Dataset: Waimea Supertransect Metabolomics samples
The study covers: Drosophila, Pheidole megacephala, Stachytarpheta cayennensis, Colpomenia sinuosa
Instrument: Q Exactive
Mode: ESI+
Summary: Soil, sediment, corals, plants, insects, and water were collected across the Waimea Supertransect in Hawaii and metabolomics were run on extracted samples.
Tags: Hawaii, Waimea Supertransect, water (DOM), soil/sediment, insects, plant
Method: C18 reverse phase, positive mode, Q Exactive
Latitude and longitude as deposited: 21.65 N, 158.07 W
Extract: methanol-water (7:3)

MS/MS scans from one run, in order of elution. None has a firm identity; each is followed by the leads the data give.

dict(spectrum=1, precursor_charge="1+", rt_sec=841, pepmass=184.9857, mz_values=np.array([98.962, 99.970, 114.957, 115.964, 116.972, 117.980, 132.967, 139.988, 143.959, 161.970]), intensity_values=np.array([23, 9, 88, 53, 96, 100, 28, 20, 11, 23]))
Likely inorganic or metal-containing ion. Confidence 0.80.

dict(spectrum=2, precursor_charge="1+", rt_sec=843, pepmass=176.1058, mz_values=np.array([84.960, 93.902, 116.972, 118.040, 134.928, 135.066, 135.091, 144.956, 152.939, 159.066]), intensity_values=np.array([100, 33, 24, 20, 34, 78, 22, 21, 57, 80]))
Fragments with one fitting formula: 118.040 C6H4N3+.

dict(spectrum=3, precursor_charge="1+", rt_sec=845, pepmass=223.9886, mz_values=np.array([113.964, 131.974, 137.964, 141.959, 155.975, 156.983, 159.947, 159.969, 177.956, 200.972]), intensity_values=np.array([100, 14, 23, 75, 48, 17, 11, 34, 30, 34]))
Likely inorganic or metal-containing ion. Confidence 0.80.
